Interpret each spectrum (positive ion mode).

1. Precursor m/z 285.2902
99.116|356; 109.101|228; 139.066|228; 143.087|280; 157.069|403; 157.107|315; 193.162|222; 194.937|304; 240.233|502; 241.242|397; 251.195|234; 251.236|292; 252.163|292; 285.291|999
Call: Ion formula C17H37N2O+; adduct and structure open. A better scan would help confirm this. Elutes at 290 s.

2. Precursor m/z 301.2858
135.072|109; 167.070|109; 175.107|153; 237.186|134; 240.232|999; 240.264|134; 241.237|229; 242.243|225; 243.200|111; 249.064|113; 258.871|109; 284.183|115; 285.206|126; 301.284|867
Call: Tentative composition C17H37N2O2+. Elutes at 291 s.

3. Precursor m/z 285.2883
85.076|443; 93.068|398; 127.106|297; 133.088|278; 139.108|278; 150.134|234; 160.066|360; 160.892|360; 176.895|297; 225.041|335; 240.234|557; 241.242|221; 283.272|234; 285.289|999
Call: Ion formula C17H37N2O+; adduct and structure open. A better scan would help confirm this. Elutes at 292 s.

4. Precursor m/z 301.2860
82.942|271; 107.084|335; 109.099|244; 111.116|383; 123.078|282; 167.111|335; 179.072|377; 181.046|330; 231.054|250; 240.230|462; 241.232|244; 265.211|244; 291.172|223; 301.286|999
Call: Tentative composition C17H37N2O2+. A better scan would help confirm this. Some main peaks are unassigned, so the spectrum may be mixed. Elutes at 293 s.

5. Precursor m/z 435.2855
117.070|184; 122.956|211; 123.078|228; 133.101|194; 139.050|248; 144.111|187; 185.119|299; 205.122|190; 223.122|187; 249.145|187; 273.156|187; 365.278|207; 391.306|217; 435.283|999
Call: Fragments with one fitting formula: 133.101 C10H13+, 117.070 C9H9+. No formula scored well. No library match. Elutes at 293 s.

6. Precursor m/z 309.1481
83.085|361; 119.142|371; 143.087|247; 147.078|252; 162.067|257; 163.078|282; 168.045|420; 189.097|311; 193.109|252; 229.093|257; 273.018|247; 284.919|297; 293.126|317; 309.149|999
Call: Tentative composition C20H21O3+. A better scan would help confirm this. Some main peaks are unassigned, so the spectrum may be mixed. Elutes at 297 s.

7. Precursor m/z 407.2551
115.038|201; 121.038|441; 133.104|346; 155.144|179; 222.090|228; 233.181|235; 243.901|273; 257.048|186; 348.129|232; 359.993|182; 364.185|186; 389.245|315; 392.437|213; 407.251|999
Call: Neutral losses: H2O to 389.245. Fragments with one fitting formula: 155.144 C10H19O+. No formula scored well. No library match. Elutes at 313 s.

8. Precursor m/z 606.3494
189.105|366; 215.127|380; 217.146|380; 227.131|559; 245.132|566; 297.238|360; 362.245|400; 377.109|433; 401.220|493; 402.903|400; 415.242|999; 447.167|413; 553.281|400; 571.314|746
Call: Ion formula C29H52NO12+; adduct and structure open. A better scan would help confirm this. Elutes at 314 s.
Peaks: m/z 571.314 C29H47O11+ (H2O + NH3 lost) | m/z 401.220 C20H33O8+ | m/z 377.109 C15H21O11+ | m/z 245.132 C19H17+ | m/z 215.127 C11H19O4+

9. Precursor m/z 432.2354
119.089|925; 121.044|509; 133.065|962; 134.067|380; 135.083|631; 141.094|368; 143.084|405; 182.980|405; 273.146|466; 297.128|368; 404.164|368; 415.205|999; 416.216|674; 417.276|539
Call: Ion formula C24H34NO6+; adduct and structure open. A better scan would help confirm this. Elutes at 320 s.

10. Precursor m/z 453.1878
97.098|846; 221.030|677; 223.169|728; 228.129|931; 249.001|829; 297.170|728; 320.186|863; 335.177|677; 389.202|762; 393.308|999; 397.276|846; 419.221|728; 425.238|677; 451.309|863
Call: Tentative composition C24H30NaO7+. This ion alone may not settle the call. Some main peaks are unassigned, so the spectrum may be mixed. Elutes at 320 s.

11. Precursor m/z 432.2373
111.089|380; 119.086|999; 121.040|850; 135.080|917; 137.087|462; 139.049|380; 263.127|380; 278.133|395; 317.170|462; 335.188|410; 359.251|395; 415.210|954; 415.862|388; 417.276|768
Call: Ion formula C24H34NO6+; adduct and structure open. A better scan would help confirm this. Some main peaks are unassigned, so the spectrum may be mixed. Elutes at 324 s.

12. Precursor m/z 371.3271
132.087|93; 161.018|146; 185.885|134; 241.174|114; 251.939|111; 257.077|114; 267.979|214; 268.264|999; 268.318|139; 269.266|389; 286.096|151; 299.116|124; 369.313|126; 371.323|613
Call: Tentative composition C21H43N2O3+. A better scan would help confirm this. Elutes at 325 s.

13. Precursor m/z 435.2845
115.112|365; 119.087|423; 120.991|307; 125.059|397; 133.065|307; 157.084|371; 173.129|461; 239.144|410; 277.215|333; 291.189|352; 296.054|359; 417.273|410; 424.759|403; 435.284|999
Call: Tentative composition C24H39N2O5+. A better scan would help confirm this. Elutes at 327 s.
Peaks: m/z 435.284 C24H39N2O5+ precursor | m/z 417.273 C24H37N2O4+ (H2O lost) | m/z 291.189 C13H27N2O5+ | m/z 277.215 C18H29O2+ | m/z 239.144 C17H19O+ | m/z 173.129 C8H17N2O2+ | m/z 133.065 C9H9O+ | m/z 125.059 C7H9O2+ | m/z 115.112 C7H15O+

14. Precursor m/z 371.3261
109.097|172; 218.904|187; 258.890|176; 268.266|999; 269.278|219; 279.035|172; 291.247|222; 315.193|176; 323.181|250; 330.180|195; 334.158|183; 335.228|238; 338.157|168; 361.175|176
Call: Tentative composition C21H43N2O3+. A better scan would help confirm this. Some main peaks are unassigned, so the spectrum may be mixed. Elutes at 327 s.

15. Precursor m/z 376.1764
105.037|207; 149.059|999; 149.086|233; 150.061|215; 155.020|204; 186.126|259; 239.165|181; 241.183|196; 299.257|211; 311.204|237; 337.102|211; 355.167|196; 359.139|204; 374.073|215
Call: Tentative composition C20H26NO6+. Elutes at 338 s.

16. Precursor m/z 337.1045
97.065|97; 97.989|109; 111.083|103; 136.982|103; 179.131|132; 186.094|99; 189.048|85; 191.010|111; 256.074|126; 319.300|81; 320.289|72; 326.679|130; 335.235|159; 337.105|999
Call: Tentative composition C18H18NaO5+. This ion alone may not settle the call. Elutes at 342 s.

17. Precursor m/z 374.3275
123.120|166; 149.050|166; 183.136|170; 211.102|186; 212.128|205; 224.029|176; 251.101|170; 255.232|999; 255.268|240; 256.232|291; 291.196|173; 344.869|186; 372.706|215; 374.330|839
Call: Tentative composition C21H44NO4+. A better scan would help confirm this. Some main peaks are unassigned, so the spectrum may be mixed. Elutes at 343 s.

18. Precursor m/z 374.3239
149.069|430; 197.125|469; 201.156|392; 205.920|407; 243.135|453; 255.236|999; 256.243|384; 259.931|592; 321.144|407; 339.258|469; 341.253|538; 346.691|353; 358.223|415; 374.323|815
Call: Tentative composition C21H44NO4+. A better scan would help confirm this. Some main peaks are unassigned, so the spectrum may be mixed. Elutes at 345 s.

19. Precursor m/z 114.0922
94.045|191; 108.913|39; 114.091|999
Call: Ion formula C6H12NO+; adduct and structure open. A better scan would help confirm this. Elutes at 345 s.

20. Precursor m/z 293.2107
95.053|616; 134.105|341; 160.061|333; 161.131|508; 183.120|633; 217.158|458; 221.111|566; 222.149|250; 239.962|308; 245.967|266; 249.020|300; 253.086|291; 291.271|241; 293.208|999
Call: Tentative composition C16H30NaO3+. This ion alone may not settle the call. Some main peaks are unassigned, so the spectrum may be mixed. Elutes at 349 s.

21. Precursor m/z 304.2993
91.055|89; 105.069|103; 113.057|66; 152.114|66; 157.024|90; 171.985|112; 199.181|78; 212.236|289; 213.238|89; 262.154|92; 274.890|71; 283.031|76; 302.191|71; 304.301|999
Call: Ion formula C21H38N+; adduct and structure open. Elutes at 356 s.

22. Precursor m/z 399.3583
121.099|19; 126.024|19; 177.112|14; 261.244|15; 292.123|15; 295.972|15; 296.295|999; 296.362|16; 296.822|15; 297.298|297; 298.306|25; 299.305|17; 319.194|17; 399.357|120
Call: Likely pendecamaine, CCCCCCCCCCCCCCCC(=O)NCCC[N+](C)(C)CC(=O)[O-] or a close isomer (C23H46N2O3, [M+H]+). A better scan would help confirm this. Elutes at 357 s.
Structure candidates for C23H46N2O3 [M+H]+, most likely first: pendecamaine, CCCCCCCCCCCCCCCC(=O)NCCC[N+](C)(C)CC(=O)[O-] (0.75) | something else (0.25)
Peaks: m/z 399.357 C23H47N2O3+ precursor | m/z 296.295 C19H38NO+

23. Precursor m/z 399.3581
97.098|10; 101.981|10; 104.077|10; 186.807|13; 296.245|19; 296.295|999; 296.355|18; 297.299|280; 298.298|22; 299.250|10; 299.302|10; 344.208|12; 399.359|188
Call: Likely pendecamaine, CCCCCCCCCCCCCCCC(=O)NCCC[N+](C)(C)CC(=O)[O-] or a close isomer (C23H46N2O3, [M+H]+). Elutes at 359 s.
Structure candidates for C23H46N2O3 [M+H]+, most likely first: pendecamaine, CCCCCCCCCCCCCCCC(=O)NCCC[N+](C)(C)CC(=O)[O-] (0.80) | something else (0.20)
Peaks: m/z 399.359 C23H47N2O3+ precursor | m/z 296.295 C19H38NO+

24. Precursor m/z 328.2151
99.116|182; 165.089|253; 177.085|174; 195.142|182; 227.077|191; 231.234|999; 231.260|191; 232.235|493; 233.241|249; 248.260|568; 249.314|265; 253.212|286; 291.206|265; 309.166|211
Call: Neutral losses: SO3 to 248.260. Fragments with one fitting formula: 99.116 C7H15+. No formula scored well. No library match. Elutes at 359 s.

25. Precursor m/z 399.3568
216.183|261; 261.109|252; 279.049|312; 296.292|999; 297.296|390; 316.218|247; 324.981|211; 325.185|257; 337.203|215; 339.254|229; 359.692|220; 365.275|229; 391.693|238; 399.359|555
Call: Tentative composition C23H47N2O3+. Some main peaks are unassigned, so the spectrum may be mixed. Elutes at 362 s.

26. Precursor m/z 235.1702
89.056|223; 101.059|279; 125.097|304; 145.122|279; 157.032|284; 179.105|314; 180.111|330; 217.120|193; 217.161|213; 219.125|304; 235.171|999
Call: Tentative composition C15H23O2+. A better scan would help confirm this. Elutes at 364 s.

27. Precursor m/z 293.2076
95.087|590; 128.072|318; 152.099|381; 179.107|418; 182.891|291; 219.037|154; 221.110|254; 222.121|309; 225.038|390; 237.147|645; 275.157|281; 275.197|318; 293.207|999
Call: Tentative composition C16H30NaO3+. This ion alone may not settle the call. Elutes at 366 s.

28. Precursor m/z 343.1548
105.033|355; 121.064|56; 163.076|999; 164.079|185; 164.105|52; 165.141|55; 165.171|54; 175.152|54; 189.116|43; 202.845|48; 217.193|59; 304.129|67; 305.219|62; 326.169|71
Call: Likely Di(propylene glycol) dibenzoate, CC(COCC(C)OC(=O)c1ccccc1)OC(=O)c1ccccc1 (C20H22O5, [M+H]+). A better scan would help confirm this. Elutes at 367 s.
Structure candidates for C20H22O5 [M+H]+, most likely first: Di(propylene glycol) dibenzoate, CC(COCC(C)OC(=O)c1ccccc1)OC(=O)c1ccccc1 (0.74) | 2-(2-benzoyloxypropoxy)propyl benzoate, CC(COC(=O)c1ccccc1)OCC(C)OC(=O)c1ccccc1 (0.03) | something else (0.23)
Peaks: m/z 163.076 C10H11O2+ from *CC(C)OC(=O)c1ccccc1 | m/z 121.064 C8H9O+ | m/z 105.033 C7H5O+ benzoyl

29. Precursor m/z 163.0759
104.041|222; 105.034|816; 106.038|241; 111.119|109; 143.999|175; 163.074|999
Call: Ion C10H11O2+, likely [M+H]+ of C10H10O2; structure open. Elutes at 367 s.
Structure candidates for C10H10O2 [M+H]+, most likely first: Benzoylacetone, CC(=O)CC(=O)c1ccccc1 (0.30) | Allyl benzoate, C=CCOC(=O)c1ccccc1 (0.11) | 1-(7-methoxycyclohepta-1,3,4,6-tetraen-1-yl)ethanone, COC1=CC=C=CC=C1C(C)=O (0.10) | something else (0.49)
Peaks: m/z 163.074 C10H11O2+ precursor | m/z 105.034 C7H5O+ (C3H6O lost)

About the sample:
Sample origin: Homo sapiens
MS platform: maXis
Method: C18 positive ESI, maXis Q-TOF
Clinical group: healthy
Time: week 6.5
Material: skin swab, Arm
Treatment: common beauty products applied
Study: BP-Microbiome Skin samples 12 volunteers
